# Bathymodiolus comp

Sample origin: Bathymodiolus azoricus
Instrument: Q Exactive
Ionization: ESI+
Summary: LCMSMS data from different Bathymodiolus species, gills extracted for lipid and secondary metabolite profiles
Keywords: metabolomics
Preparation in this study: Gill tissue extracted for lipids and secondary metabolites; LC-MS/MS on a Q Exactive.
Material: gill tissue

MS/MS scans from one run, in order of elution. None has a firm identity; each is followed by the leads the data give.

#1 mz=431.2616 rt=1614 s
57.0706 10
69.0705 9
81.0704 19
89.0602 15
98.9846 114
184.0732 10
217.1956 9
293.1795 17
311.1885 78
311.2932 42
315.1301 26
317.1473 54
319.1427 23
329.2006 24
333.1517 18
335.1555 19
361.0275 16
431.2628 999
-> Ion formula C20H40NaO8+; adduct and structure open. Another ion of the same compound would help confirm this.

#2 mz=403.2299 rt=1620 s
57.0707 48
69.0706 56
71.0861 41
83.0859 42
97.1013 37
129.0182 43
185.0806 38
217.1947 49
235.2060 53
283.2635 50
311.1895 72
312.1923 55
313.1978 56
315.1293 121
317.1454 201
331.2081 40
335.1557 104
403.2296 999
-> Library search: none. No formula scored well. By mass alone: 97.1013 C7H13+, 83.0859 C6H11+, 71.0861 C5H11+, 69.0706 C5H9+.

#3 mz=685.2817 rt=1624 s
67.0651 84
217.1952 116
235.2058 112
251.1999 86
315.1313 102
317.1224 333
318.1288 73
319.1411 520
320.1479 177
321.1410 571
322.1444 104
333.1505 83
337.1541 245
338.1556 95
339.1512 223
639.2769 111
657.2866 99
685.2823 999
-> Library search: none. No formula scored well. Mass differences fit CH2O2 to 639.2769.

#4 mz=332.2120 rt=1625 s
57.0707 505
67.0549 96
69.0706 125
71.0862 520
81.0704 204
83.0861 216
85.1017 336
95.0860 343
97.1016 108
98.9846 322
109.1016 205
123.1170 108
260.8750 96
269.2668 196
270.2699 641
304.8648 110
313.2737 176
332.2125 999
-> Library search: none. No formula scored well. By mass alone: 123.1170 C9H15+, 109.1016 C8H13+, 97.1016 C7H13+, 95.0860 C7H11+, 85.1017 C6H13+, 83.0861 C6H11+, 81.0704 C6H9+, 71.0862 C5H11+, 69.0706 C5H9+, 67.0549 C5H7+.

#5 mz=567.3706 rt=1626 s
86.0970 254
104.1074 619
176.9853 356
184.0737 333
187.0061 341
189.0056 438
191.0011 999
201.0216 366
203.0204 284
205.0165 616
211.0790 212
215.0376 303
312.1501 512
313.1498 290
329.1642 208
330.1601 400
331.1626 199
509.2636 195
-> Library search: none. No formula scored well. By mass alone: 104.1074 C5H14NO+, 86.0970 C5H12N+. Often a marker: 104.1074 (choline); isomers are possible.

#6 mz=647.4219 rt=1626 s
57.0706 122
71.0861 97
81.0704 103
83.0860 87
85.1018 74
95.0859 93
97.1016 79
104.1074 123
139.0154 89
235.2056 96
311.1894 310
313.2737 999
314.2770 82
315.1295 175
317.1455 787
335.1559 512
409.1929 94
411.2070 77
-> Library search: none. No formula scored well. By mass alone: 104.1074 C5H14NO+, 97.1016 C7H13+, 95.0859 C7H11+, 85.1018 C6H13+, 83.0860 C6H11+, 81.0704 C6H9+, 71.0861 C5H11+, 57.0706 C4H9+.

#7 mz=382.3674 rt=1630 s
59.0500 83 C3H7O+
60.0452 950 C2H6NO+
67.0549 139 C5H7+
69.0706 97 C5H9+
81.0704 171 C6H9+
83.0862 137 C6H11+
95.0860 193 C7H11+
97.1014 98 C7H13+
101.0601 101 C5H9O2+
109.1014 103 C8H13+
115.0756 72 C6H11O2+
121.1018 85 C9H13+
135.1168 76 C10H15+
311.1889 205
321.1407 85
346.3465 107
364.3571 999 C24H46NO+ (loss of H2O)
365.3609 102
-> C24H48NO2+; most likely C24H47NO2 as [M+H]+. No structure assigned.

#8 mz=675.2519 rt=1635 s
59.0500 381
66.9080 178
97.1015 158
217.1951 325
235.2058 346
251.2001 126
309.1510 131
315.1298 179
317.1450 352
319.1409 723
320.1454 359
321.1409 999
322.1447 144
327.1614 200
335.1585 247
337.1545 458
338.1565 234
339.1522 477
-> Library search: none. No formula scored well. By mass alone: 97.1015 C7H13+.

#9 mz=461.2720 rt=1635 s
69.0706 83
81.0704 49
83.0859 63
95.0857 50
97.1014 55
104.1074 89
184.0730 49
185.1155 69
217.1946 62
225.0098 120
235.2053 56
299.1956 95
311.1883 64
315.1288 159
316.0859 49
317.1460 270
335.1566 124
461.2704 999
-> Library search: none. No formula scored well. By mass alone: 104.1074 C5H14NO+, 97.1014 C7H13+, 95.0857 C7H11+, 83.0859 C6H11+, 81.0704 C6H9+, 69.0706 C5H9+. Often a marker: 104.1074 (choline); isomers are possible.

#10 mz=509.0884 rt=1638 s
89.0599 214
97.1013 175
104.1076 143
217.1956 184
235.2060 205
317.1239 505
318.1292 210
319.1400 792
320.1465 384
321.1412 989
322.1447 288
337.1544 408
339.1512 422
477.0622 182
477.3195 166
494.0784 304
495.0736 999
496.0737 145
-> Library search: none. No formula scored well. By mass alone: 104.1076 C5H14NO+, 97.1013 C7H13+, 89.0599 C4H9O2+. Often a marker: 89.0599 (polyethylene glycol unit); isomers are possible.

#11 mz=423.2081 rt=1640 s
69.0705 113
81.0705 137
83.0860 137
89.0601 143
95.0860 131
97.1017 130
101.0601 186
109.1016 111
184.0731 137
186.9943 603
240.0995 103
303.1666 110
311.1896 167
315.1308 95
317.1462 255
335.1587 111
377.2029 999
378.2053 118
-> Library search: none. No formula scored well. Mass differences fit CH2O2 to 377.2029. By mass alone: 109.1016 C8H13+, 101.0601 C5H9O2+, 97.1017 C7H13+, 95.0860 C7H11+, 89.0601 C4H9O2+, 83.0860 C6H11+, 81.0705 C6H9+, 69.0705 C5H9+.

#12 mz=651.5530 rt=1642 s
86.0969 25
95.0859 30
104.1075 227
184.0735 29
240.1000 26
293.1794 24
299.1959 361
300.2000 37
311.1888 132
312.1910 21
313.2739 30
315.1299 71
317.1449 25
321.1401 34
323.1957 21
337.2712 999 C19H38NaO3+
338.2755 97
339.1516 28
-> C38H76NaO6+; most likely C19H38O3 as [2M+Na]+. No structure assigned. Another ion of the same compound would help confirm this.

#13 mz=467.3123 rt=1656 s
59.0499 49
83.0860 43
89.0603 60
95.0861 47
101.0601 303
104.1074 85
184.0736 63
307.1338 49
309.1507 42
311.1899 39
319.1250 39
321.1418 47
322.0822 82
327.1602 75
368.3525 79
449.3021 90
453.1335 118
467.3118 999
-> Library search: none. No formula scored well. Mass differences fit H2O to 449.3021. By mass alone: 104.1074 C5H14NO+, 101.0601 C5H9O2+, 95.0861 C7H11+, 89.0603 C4H9O2+, 83.0860 C6H11+. Often a marker: 104.1074 (choline), 89.0603 (polyethylene glycol unit); isomers are possible.

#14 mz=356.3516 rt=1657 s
57.0706 152 C4H9+
60.0452 897 C2H6NO+
67.0549 121 C5H7+
69.0705 170 C5H9+
71.0862 94 C5H11+
81.0704 275 C6H9+
83.0860 185 C6H11+
91.0579 133
95.0860 251 C7H11+
97.1016 147 C7H13+
109.1016 158 C8H13+
121.1013 145 C9H13+
135.1169 112 C10H15+
296.2946 625 C19H38NO+ (loss of C3H8O)
311.1892 134
320.3309 168
321.1408 117
338.3414 999
-> C22H46NO2+; most likely C22H45NO2 as [M+H]+. No structure assigned.

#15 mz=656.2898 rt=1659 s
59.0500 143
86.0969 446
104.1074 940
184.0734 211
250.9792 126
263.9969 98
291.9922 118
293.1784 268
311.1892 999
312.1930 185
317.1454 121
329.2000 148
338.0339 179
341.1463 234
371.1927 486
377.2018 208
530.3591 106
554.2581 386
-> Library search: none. No formula scored well. By mass alone: 104.1074 C5H14NO+, 86.0969 C5H12N+. Often a marker: 104.1074 (choline); isomers are possible.

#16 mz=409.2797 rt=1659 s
57.0707 102 C4H9+
59.0499 150 C3H7O+
69.0706 92 C5H9+
71.0862 80 C5H11+
83.0861 68 C6H11+
89.0602 254 C4H9O2+
95.0861 87 C7H11+
97.1017 83 C7H13+
101.0601 999 C5H9O2+
104.1073 91
109.1016 86 C8H13+
133.0860 117 C6H13O3+
184.0737 79
195.1229 118 C8H19O5+
217.1953 68 C16H25+ (loss of C4H16O8)
235.2063 75
311.1906 63
319.1408 76
-> C20H41O8+; most likely C20H40O8 as [M+H]+. No structure assigned.

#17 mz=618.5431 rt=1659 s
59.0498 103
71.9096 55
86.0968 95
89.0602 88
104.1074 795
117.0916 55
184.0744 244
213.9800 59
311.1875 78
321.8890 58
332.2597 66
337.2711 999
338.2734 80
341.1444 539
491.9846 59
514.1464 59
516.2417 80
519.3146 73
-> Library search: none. No formula scored well. By mass alone: 117.0916 C6H13O2+, 104.1074 C5H14NO+, 89.0602 C4H9O2+, 86.0968 C5H12N+, 59.0498 C3H7O+. Often a marker: 104.1074 (choline); isomers are possible.

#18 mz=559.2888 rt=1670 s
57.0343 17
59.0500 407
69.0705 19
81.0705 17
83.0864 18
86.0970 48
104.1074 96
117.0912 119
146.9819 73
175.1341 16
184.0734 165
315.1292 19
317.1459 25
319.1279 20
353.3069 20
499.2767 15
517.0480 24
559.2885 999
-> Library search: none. No formula scored well. By mass alone: 117.0912 C6H13O2+, 104.1074 C5H14NO+, 86.0970 C5H12N+. Often a marker: 104.1074 (choline); isomers are possible.

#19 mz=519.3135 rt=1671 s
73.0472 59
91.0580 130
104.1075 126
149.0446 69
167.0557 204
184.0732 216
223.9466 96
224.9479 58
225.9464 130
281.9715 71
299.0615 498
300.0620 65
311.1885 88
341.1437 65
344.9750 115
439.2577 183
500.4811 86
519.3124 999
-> Likely siloxane background ion. This scan alone may not settle the call.

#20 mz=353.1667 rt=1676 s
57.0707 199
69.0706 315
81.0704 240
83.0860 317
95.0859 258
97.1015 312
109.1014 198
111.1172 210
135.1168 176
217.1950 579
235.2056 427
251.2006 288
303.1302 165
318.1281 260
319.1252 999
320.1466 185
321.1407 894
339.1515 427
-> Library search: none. Candidate ion formulas, none certain: C23H26ClO+ 0.18. Mass differences fit CH4O to 321.1407. By mass alone: 135.1168 C10H15+, 111.1172 C8H15+, 109.1014 C8H13+, 97.1015 C7H13+, 95.0859 C7H11+, 83.0860 C6H11+, 81.0704 C6H9+, 69.0706 C5H9+.

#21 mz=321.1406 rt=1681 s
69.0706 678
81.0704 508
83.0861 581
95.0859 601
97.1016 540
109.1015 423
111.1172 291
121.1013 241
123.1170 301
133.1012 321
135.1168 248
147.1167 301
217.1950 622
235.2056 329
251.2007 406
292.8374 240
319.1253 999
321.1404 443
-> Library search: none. No formula scored well. By mass alone: 135.1168 C10H15+, 133.1012 C10H13+, 123.1170 C9H15+, 121.1013 C9H13+, 111.1172 C8H15+, 109.1015 C8H13+, 97.1016 C7H13+, 95.0859 C7H11+, 83.0861 C6H11+, 81.0704 C6H9+, 69.0706 C5H9+.

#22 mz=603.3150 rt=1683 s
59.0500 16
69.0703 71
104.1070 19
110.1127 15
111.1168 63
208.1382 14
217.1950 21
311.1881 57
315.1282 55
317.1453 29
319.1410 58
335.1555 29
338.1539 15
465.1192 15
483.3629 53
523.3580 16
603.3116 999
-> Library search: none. No formula scored well. By mass alone: 111.1168 C8H15+, 104.1070 C5H14NO+, 69.0703 C5H9+. Often a marker: 104.1070 (choline); isomers are possible.

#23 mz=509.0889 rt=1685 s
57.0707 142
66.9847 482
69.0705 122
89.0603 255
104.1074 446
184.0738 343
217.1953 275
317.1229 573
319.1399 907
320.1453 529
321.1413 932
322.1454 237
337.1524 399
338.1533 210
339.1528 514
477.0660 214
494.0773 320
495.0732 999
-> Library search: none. No formula scored well. By mass alone: 104.1074 C5H14NO+, 89.0603 C4H9O2+, 69.0705 C5H9+. Often a marker: 104.1074 (choline), 89.0603 (polyethylene glycol unit); isomers are possible.

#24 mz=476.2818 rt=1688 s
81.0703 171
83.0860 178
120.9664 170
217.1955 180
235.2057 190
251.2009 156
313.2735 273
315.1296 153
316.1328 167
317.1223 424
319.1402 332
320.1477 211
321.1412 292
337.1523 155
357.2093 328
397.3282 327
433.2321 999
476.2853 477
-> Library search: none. No formula scored well. By mass alone: 83.0860 C6H11+, 81.0703 C6H9+.

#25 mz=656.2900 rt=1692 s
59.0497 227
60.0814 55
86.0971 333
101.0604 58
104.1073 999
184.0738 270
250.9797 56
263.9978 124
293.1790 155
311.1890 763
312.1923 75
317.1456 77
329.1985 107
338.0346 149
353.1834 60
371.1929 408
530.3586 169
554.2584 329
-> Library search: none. No formula scored well. By mass alone: 104.1073 C5H14NO+, 101.0604 C5H9O2+, 86.0971 C5H12N+, 60.0814 C3H10N+, 59.0497 C3H7O+. Often a marker: 104.1073 (choline); isomers are possible.
